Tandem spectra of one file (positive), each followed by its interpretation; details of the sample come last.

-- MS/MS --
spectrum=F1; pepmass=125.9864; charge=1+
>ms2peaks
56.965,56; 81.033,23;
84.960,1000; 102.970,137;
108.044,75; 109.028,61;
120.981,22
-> Probably not a sample metabolite as such: calcium adduct ion, CaC3H4NO2+. Estimated probability 0.65. Eluted at 0.6 min.

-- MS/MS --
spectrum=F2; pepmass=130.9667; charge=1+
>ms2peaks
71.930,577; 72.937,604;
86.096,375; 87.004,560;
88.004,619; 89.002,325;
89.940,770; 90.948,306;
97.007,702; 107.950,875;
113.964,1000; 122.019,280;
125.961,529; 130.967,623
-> Probably not a sample metabolite as such: iron adduct ion, FeC2H5NO2+. Estimated probability 0.97. Eluted at 0.6 min.

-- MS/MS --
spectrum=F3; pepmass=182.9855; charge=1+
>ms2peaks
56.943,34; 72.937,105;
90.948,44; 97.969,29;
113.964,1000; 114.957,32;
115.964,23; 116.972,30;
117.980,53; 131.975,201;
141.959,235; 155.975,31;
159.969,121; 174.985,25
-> Reads as inorganic or metal-containing ion. Estimated probability 0.80. Eluted at 0.6 min.

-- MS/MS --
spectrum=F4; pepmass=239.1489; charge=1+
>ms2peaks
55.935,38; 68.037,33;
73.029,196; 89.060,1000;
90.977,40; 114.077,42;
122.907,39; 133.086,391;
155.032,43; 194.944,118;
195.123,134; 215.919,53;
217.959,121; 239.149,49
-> Tentatively pentaethylene glycol, OCCOCCOCCOCCOCCO (C10H22O6, [M+H]+). Class: Organooxygen compounds. Estimated probability 0.67. Eluted at 0.6 min.
Peaks:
73.029: C3H5O2+
89.060: C4H9O2+
133.086: C6H13O3+
195.123: C8H19O5+ (loss of C2H4O)
239.149: C10H23O6+ precursor
Chance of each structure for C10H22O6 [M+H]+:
pentaethylene glycol, OCCOCCOCCOCCOCCO: 0.67
none of these: 0.33

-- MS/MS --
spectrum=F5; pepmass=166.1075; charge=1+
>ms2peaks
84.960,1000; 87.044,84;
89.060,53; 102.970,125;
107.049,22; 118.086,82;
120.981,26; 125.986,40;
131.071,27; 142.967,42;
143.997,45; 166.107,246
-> Ion C6H16NO4+, likely [M+NH4]+ of C6H12O4; structure open. Much of the strong signal is not assigned to this ion. Eluted at 0.6 min.

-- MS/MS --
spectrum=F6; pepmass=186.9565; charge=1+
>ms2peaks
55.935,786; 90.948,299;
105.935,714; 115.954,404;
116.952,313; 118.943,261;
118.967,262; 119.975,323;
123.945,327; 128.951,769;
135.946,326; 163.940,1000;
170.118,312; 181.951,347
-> Reads as inorganic or metal-containing ion. Estimated probability 0.80. Eluted at 0.6 min.

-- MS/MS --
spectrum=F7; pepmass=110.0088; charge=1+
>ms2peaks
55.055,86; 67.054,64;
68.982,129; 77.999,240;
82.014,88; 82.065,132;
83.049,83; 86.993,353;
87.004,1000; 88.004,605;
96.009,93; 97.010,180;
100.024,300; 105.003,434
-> Probably not a sample metabolite as such: magnesium adduct ion, MgC3H4NO2+. This scan alone may not settle the call. Estimated probability 0.92. Eluted at 0.6 min.

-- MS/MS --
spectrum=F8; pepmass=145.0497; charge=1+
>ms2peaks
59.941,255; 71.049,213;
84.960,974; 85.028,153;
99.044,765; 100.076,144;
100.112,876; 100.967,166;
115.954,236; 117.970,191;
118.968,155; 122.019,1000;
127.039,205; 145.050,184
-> Ion formula C6H9O4+; adduct and structure open. Much of the strong signal is not assigned to this ion. Eluted at 0.7 min.

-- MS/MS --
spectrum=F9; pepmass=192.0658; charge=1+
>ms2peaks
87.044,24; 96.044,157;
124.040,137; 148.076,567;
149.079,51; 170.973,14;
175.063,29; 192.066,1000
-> Ion formula probably C10H10NO3+. This scan alone may not settle the call. Estimated probability 0.77. Eluted at 0.7 min.
Peaks:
87.044: C4H7O2+
96.044: C5H6NO+ (loss of C5H4O2)
124.040: C6H6NO2+ (loss of C4H4O)
148.076: C9H10NO+ (loss of CO2)
192.066: C10H10NO3+ precursor

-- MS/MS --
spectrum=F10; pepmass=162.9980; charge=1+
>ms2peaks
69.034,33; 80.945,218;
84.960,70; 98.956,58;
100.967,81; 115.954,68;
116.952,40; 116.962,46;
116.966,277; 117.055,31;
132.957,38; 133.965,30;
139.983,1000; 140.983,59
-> Reads as inorganic or metal-containing ion. Estimated probability 0.80. Eluted at 0.7 min.

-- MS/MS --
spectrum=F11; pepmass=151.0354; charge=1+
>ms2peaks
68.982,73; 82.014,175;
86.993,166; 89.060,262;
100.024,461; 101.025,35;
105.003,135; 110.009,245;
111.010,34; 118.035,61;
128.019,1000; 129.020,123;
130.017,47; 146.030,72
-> Probably not a sample metabolite as such: magnesium adduct ion, MgC5H7N2O2+. Estimated probability 0.79. Eluted at 0.7 min.

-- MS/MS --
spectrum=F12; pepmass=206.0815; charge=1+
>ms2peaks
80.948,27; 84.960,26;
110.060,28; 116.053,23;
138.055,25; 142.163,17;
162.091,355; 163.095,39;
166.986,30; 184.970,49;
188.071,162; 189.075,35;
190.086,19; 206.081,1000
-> Ion formula probably C11H12NO3+. Estimated probability 0.50. Eluted at 0.7 min.
Peaks:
110.060: C6H8NO+ (loss of C5H4O2)
138.055: C7H8NO2+ (loss of C4H4O)
162.091: C10H12NO+ (loss of CO2)
188.071: C11H10NO2+ (loss of H2O)
206.081: C11H12NO3+ precursor

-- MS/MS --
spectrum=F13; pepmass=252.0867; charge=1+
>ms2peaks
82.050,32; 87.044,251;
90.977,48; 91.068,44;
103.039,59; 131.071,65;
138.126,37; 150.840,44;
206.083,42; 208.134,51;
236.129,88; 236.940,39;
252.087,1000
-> Ion formula probably C12H14NO5+. Eluted at 0.7 min.

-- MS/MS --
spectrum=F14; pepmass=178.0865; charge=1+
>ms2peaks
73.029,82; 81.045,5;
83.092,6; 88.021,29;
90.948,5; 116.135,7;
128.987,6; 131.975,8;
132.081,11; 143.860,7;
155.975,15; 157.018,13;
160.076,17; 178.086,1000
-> Ion formula probably C10H12NO2+. This spectrum alone may not be enough to confirm it. Estimated probability 0.69. Eluted at 0.7 min.
Peaks:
73.029: C3H5O2+
132.081: C9H10N+ (loss of CH2O2)
160.076: C10H10NO+ (loss of H2O)
178.086: C10H12NO2+ precursor

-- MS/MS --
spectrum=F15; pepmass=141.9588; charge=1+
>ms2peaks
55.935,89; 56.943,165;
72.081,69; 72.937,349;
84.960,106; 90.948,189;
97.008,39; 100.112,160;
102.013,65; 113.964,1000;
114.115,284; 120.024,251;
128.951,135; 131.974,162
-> Reads as inorganic or metal-containing ion. Estimated probability 0.80. Eluted at 0.7 min.

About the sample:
Mass spectrometer: Q Exactive
Study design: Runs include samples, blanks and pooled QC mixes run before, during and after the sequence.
Method: middle of sequence
Run type: pooled QC
Study: Laboratory UC Berkeley Metabolomics
Tags: metabolomics, LC/MS
MassIVE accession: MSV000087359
